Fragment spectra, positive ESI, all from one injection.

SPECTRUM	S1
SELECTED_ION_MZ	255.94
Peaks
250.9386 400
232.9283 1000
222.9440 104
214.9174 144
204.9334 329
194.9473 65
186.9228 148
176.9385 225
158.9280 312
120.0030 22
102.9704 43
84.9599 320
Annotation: Reads as inorganic or metal-containing ion. RT = 0.6 min

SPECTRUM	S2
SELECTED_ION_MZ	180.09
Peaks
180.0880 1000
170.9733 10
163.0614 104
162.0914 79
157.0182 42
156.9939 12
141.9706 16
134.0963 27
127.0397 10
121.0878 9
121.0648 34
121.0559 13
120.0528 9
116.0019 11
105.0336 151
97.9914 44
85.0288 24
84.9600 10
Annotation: Low-mass fragments fit 134.0963 C9H12N+. RT = 0.7 min

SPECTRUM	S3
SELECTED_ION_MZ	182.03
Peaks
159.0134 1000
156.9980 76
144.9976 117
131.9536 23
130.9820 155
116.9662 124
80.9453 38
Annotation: Reads as inorganic or metal-containing ion. This scan alone may not settle the call. RT = 0.8 min

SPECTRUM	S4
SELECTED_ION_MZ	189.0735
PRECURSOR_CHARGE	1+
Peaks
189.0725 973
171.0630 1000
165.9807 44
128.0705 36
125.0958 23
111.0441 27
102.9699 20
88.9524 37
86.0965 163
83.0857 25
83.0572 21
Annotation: No annotation. RT = 1.2 min

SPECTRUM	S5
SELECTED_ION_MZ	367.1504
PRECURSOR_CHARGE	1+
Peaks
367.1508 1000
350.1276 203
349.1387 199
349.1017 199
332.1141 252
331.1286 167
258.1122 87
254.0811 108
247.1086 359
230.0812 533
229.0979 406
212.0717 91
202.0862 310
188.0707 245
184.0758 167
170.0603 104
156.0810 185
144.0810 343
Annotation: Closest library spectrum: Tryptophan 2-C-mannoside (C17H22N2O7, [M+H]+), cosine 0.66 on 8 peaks; too weak to name it. Low-mass fragments fit 156.0810 C11H10N+, 144.0810 C10H10N+. RT = 1.5 min

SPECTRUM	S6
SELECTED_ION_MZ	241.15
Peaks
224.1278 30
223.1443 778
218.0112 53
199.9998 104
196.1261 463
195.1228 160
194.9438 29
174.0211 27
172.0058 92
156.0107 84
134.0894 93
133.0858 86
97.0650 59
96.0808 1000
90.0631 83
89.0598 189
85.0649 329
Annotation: Low-mass fragments fit 96.0808 C6H10N+. RT = 1.7 min

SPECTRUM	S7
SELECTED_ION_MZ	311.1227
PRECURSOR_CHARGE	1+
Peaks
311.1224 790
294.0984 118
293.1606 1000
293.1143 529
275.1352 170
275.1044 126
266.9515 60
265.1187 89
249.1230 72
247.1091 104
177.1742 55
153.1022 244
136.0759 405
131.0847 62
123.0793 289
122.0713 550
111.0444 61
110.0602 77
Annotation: Low-mass fragments fit 136.0759 C8H10NO+, 131.0847 C10H11+, 122.0713 C6H8N3+, 111.0444 C6H7O2+, 110.0602 C6H8NO+. Often a marker: 136.0759 (tyrosine immonium); isomers are possible. RT = 1.8 min

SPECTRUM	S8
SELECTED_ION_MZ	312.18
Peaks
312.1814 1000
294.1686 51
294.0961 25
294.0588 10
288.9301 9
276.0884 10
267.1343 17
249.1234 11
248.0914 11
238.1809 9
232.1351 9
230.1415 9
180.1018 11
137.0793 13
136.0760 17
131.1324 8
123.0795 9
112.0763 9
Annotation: Low-mass fragments fit 136.0760 C8H10NO+, 112.0763 C6H10NO+. Often a marker: 136.0760 (tyrosine immonium); isomers are possible. RT = 2.0 min

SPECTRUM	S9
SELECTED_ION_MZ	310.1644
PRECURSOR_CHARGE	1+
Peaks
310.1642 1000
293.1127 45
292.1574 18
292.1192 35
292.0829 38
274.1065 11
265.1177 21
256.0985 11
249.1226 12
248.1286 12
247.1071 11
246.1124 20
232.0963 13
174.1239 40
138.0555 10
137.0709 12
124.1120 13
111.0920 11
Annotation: Low-mass fragments fit 138.0555 C7H8NO2+, 124.1120 C8H14N+, 111.0920 C6H11N2+. RT = 2.0 min

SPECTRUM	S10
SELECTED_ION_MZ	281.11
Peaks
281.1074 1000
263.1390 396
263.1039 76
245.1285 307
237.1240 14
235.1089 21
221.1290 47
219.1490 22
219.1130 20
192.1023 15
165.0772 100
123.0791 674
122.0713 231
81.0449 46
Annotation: Low-mass fragments fit 81.0449 C4H5N2+. RT = 2.0 min

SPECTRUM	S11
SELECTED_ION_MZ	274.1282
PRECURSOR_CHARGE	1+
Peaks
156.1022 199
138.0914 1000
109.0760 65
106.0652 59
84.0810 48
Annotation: Low-mass fragments fit 156.1022 C8H14NO2+, 109.0760 C6H9N2+, 106.0652 C7H8N+. RT = 2.1 min

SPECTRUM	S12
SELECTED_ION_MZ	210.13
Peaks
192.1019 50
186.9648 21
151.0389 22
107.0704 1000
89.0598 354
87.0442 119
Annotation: Unassigned. RT = 2.1 min

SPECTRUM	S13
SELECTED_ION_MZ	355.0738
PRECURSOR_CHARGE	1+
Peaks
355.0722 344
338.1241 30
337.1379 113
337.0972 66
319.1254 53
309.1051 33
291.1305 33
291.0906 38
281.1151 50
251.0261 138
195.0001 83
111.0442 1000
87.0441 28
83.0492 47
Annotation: No annotation. RT = 2.2 min

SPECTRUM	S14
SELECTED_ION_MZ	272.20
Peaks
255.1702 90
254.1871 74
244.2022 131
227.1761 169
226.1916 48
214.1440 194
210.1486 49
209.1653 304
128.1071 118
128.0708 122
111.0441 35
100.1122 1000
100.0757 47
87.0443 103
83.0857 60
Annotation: Low-mass fragments fit 100.1122 C6H14N+, 83.0857 C6H11+. RT = 2.3 min

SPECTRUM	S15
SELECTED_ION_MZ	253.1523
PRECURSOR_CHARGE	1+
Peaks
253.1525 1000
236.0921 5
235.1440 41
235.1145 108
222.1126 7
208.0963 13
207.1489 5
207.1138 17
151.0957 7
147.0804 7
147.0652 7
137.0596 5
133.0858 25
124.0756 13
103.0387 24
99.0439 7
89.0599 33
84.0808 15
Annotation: Low-mass fragments fit 103.0387 C4H7O3+, 89.0599 C4H9O2+, 84.0808 C5H10N+. Often a marker: 89.0599 (polyethylene glycol unit); isomers are possible. RT = 2.4 min

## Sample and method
Source given for the study: environmental samples
Instrument: Q Exactive
Preparation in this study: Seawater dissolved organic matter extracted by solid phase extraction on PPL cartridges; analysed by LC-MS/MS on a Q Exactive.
Run details: setting: coral reef; extract: PPL solid phase extraction; material: coral reef seawater dissolved organic matter
Title: Coral Reef DOM - HRAMP
Keywords: Coral reef, DOM, Dissolved Organic Matter, Environmental Metabolomics
